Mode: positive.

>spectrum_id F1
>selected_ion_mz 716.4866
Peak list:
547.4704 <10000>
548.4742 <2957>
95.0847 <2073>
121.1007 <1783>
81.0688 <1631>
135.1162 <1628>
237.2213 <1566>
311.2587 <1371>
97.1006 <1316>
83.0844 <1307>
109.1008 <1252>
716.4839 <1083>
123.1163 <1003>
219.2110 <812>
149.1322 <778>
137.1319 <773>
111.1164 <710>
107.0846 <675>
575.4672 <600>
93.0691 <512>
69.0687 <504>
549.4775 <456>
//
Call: Small ions: 149.1322 C11H17+, 137.1319 C10H17+, 135.1162 C10H15+, 123.1163 C9H15+, 111.1164 C8H15+, 109.1008 C8H13+, 107.0846 C8H11+, 97.1006 C7H13+, 95.0847 C7H11+, 93.0691 C7H9+, 83.0844 C6H11+, 81.0688 C6H9+, 69.0687 C5H9+. Candidate ion formulas, none certain: C37H70N3O8S+, score 0.11. RT 18.0 min.

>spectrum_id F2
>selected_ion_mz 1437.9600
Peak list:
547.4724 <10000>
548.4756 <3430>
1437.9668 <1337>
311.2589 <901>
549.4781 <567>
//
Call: The ion is C76H143O20P2+. Another ion of the same compound would help confirm this. Much of the strong signal is not assigned to this ion. RT 18.0 min.

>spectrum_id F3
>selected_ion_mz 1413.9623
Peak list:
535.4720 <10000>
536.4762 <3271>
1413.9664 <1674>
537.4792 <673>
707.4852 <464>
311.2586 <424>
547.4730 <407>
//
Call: The ion is C74H143O20P2+. Another ion of the same compound would help confirm this. Much of the strong signal is not assigned to this ion. RT 18.2 min.

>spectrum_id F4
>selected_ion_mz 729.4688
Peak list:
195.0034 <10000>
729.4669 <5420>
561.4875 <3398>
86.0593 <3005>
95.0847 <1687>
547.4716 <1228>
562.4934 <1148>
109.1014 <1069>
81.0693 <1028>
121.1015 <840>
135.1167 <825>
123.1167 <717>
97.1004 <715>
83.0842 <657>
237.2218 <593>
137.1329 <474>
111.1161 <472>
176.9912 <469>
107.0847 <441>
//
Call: Likely formula C37H71O10P ([M+Na]+, ion C37H71NaO10P+). Likely class: Glycerophospholipids. A better scan would help confirm this. RT 18.3 min.
Assigned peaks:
81.0693 C6H9+
83.0842 C6H11+
95.0847 C7H11+
97.1004 C7H13+
107.0847 C8H11+
109.1014 C8H13+
111.1161 C8H15+
123.1167 C9H15+
135.1167 C10H15+
176.9912 C3H7NaO5P+
547.4716 C35H63O4+ (C2H8NaO6P lost)
561.4875 C36H65O4+ (CH6NaO6P lost)
729.4669 C37H71NaO10P+ precursor

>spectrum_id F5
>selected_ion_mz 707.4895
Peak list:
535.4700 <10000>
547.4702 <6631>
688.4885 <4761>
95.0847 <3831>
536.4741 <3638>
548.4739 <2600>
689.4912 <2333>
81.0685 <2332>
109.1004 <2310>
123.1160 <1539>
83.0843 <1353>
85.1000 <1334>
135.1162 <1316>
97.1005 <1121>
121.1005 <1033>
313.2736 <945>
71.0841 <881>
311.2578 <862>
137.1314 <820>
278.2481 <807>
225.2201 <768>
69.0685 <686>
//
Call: Small ions: 137.1314 C10H17+, 135.1162 C10H15+, 123.1160 C9H15+, 109.1004 C8H13+, 97.1005 C7H13+, 95.0847 C7H11+, 85.1000 C6H13+, 83.0843 C6H11+. RT 18.4 min.

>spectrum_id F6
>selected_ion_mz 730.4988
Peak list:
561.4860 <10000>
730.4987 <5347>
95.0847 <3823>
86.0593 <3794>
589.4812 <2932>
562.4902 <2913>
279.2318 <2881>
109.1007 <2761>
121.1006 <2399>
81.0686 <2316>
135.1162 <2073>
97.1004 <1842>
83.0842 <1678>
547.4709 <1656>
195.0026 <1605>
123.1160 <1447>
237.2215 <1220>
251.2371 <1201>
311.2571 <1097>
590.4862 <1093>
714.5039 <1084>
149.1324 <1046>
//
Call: Small ions: 149.1324 C11H17+, 135.1162 C10H15+, 123.1160 C9H15+, 109.1007 C8H13+, 97.1004 C7H13+, 95.0847 C7H11+, 86.0593 C4H8NO+. Candidate ion formulas, none certain: C39H73NO9P+, score 0.47. RT 18.4 min.

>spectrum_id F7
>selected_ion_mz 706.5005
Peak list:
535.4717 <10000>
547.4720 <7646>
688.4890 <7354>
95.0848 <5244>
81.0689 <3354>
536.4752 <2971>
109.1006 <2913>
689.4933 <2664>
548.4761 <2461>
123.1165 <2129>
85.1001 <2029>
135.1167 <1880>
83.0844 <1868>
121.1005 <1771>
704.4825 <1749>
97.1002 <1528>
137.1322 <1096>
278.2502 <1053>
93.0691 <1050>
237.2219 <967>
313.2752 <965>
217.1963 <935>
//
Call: Losses from the precursor: H2O to 688.4890. Candidate ion formulas, none certain: C37H73NO9P+, score 0.64; C44H68NO6+, score 0.28. The first would be C37H72NO9P as [M+H]+. Assuming C37H73NO9P+: main product ions: 688.4890 C37H71NO8P+, 547.4720 C35H63O4+, 535.4717 C34H63O4+, 137.1322 C10H17+, 135.1167 C10H15+, 123.1165 C9H15+, 109.1006 C8H13+, 97.1002 C7H13+, 95.0848 C7H11+, 93.0691 C7H9+, 85.1001 C6H13+, 83.0844 C6H11+, 81.0689 C6H9+. RT 18.4 min.

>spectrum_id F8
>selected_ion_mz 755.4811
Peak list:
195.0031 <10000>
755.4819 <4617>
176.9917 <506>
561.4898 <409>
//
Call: The ion is C39H73NaO10P+. Another ion of the same compound would help confirm this. RT 18.4 min.

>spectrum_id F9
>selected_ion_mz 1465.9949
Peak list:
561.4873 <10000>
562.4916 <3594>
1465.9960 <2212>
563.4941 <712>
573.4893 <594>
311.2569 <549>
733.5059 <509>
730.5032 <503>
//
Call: The ion is C78H147O20P2+. Another ion of the same compound would help confirm this. Much of the strong signal is not assigned to this ion. RT 18.5 min.

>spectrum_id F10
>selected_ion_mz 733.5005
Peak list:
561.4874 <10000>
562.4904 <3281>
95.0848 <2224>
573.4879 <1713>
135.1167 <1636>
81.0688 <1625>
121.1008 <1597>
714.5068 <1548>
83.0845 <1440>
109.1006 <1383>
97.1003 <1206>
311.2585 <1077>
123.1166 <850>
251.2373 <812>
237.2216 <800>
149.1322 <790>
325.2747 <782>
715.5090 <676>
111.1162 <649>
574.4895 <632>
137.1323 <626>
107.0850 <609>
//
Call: Tentative composition C39H74O10P+. RT 18.5 min.
Assigned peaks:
81.0688 C6H9+
83.0845 C6H11+
95.0848 C7H11+
97.1003 C7H13+
107.0850 C8H11+
109.1006 C8H13+
111.1162 C8H15+
123.1166 C9H15+
135.1167 C10H15+
137.1323 C10H17+
149.1322 C11H17+
561.4874 C36H65O4+ (C3H9O6P lost)
573.4879 C37H65O4+ (C2H9O6P lost)

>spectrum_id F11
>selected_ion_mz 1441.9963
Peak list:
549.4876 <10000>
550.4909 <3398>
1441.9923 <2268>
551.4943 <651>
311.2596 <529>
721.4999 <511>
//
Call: The ion is C76H147O20P2+. Another ion of the same compound would help confirm this. Much of the strong signal is not assigned to this ion. RT 18.6 min.

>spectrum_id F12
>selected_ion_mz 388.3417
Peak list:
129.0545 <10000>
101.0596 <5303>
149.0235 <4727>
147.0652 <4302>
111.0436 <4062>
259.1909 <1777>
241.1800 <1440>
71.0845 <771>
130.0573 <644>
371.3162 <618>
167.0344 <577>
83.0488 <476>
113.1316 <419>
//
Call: [M+NH4]+ of C22H42O4; best candidate, uncertain: Di(2-ethylhexyl) adipate, CCCCC(CC)COC(=O)CCCCC(=O)OCC(CC)CCCC. Likely class: Fatty Acyls. RT 18.7 min.
Assigned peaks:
71.0845 C5H11+
83.0488 C5H7O+
101.0596 C5H9O2+
111.0436 C6H7O2+
113.1316 C8H17+
129.0545 C6H9O3+
147.0652 C6H11O4+
Structure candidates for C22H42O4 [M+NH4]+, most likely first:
Di(2-ethylhexyl) adipate, CCCCC(CC)COC(=O)CCCCC(=O)OCC(CC)CCCC (60%)
Dioctyl adipate, CCCCCCCCOC(=O)CCCCC(=O)OCCCCCCCC (16%)
dioctan-2-yl hexanedioate, CCCCCCC(C)OC(=O)CCCCC(=O)OC(C)CCCCCC (4%)
other (20%)

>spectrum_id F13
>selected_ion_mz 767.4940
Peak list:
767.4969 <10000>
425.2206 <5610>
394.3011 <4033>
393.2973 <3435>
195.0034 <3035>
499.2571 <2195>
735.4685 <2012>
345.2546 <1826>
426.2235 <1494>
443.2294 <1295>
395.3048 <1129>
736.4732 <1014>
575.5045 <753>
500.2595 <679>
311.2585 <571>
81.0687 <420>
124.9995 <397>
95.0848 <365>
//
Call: Losses from the precursor: CH4O to 735.4685. Small ions: 95.0848 C7H11+, 81.0687 C6H9+. RT 18.9 min.

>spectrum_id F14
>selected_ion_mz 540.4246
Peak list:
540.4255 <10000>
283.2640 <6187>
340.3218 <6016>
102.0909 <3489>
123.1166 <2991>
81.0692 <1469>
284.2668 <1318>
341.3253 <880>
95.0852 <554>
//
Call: Small ions: 123.1166 C9H15+, 102.0909 C5H12NO+, 95.0852 C7H11+, 81.0692 C6H9+. RT 18.9 min.

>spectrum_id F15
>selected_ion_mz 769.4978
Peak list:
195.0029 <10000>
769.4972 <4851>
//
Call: Likely formula C40H75O10P ([M+Na]+, ion C40H75NaO10P+). Likely class: Glycerophospholipids. RT 19.2 min.
Assigned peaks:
195.0029 C3H9NaO6P+
769.4972 C40H75NaO10P+ precursor

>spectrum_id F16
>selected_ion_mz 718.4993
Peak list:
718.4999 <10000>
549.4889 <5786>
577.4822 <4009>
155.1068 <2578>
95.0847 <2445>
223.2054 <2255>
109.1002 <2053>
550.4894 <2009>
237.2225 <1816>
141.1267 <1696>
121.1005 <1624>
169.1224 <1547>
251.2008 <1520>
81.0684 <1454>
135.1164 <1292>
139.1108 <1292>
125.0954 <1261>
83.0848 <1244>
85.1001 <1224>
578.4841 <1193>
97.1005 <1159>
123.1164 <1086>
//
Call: Tentative composition C38H73NO9P+. Likely class: Glycerophospholipids. RT 19.3 min.
Assigned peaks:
83.0848 C6H11+
85.1001 C6H13+
95.0847 C7H11+
97.1005 C7H13+
109.1002 C8H13+
123.1164 C9H15+
125.0954 C8H13O+
135.1164 C10H15+
139.1108 C9H15O+
141.1267 C9H17O+
155.1068 C9H15O2+
169.1224 C10H17O2+
223.2054 C15H27O+
577.4822 C36H65O5+ (C2H8NO4P lost)
718.4999 C38H73NO9P+ precursor

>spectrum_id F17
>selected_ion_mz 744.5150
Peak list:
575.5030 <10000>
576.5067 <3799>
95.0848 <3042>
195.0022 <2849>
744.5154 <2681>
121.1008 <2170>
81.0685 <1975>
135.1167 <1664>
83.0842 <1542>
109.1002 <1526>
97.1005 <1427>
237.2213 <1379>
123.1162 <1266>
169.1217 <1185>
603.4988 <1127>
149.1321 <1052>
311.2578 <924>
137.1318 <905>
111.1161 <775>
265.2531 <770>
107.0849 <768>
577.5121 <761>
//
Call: Probably PS O-34:3, C40H74NO9P, as [M+H]+. RT 19.4 min.
Assigned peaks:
83.0842 C6H11+
95.0848 C7H11+
97.1005 C7H13+
107.0849 C8H11+
109.1002 C8H13+
111.1161 C8H15+
123.1162 C9H15+
135.1167 C10H15+
137.1318 C10H17+
149.1321 C11H17+
169.1217 C10H17O2+
237.2213 C16H29O+
311.2578 C19H35O3+
575.5030 C37H67O4+ (C3H8NO5P lost)
603.4988 C38H67O5+ (C2H8NO4P lost)
744.5154 C40H75NO9P+ precursor

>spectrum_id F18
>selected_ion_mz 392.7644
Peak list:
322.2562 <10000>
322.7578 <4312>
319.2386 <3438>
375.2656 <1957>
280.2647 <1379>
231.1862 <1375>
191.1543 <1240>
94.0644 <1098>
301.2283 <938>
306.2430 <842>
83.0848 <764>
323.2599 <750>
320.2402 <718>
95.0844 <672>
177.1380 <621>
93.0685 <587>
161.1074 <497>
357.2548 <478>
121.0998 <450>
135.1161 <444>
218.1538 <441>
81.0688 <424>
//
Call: Small ions: 95.0844 C7H11+, 94.0644 C6H8N+, 83.0848 C6H11+. RT 19.9 min.

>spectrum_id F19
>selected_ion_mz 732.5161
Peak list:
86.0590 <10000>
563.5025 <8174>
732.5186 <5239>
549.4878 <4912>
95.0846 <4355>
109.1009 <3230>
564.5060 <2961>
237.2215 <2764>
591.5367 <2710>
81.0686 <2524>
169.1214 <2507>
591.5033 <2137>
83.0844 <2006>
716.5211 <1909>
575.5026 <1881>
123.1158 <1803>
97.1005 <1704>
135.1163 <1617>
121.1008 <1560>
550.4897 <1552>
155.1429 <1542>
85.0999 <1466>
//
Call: Tentative composition C39H75NO9P+. RT 20.0 min.
Assigned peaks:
81.0686 C6H9+
83.0844 C6H11+
85.0999 C6H13+
86.0590 C4H8NO+
95.0846 C7H11+
97.1005 C7H13+
109.1009 C8H13+
123.1158 C9H15+
135.1163 C10H15+
155.1429 C10H19O+
169.1214 C10H17O2+
563.5025 C36H67O4+ (C3H8NO5P lost)
575.5026 C37H67O4+ (C2H8NO5P lost)
732.5186 C39H75NO9P+ precursor

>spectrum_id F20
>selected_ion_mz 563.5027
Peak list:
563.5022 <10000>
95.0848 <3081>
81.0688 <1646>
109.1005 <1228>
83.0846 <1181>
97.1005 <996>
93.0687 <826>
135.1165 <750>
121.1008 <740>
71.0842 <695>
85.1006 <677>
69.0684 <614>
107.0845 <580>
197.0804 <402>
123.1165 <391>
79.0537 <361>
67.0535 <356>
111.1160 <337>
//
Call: Tentative composition C36H67O4+. RT 20.5 min.
Assigned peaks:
67.0535 C5H7+
79.0537 C6H7+
81.0688 C6H9+
83.0846 C6H11+
85.1006 C6H13+
93.0687 C7H9+
95.0848 C7H11+
97.1005 C7H13+
107.0845 C8H11+
109.1005 C8H13+
111.1160 C8H15+
123.1165 C9H15+
135.1165 C10H15+
197.0804 C10H13O4+
563.5022 C36H67O4+ precursor

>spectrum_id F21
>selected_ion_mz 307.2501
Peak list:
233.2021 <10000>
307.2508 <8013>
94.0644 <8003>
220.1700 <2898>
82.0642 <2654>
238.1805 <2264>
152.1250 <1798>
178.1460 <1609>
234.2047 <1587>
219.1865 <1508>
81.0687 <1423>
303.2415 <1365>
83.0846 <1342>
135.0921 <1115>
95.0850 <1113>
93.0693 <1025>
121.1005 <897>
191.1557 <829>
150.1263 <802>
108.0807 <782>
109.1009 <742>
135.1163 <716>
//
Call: Small ions: 108.0807 C7H10N+, 95.0850 C7H11+, 94.0644 C6H8N+, 93.0693 C7H9+, 83.0846 C6H11+, 82.0642 C5H8N+, 81.0687 C6H9+. RT 20.5 min.

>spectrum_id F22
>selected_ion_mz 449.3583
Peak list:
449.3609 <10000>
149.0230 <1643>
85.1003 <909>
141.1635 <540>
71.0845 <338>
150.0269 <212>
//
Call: Tentative composition C26H50NaO4+. RT 20.5 min.

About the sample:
Sample origin: Pseudoalteromonas
Acquired on: impact II
Preparation in this study: Ethyl acetate extraction of cultures (solid phase extraction C18 for Burkholderia); reverse phase C18 LC-MS on a Bruker impact II, positive electrospray; sulfadimethoxine internal standard.
Sample metadata: material: bacterial culture from coral isolate; extract: dried (lyophilized) material
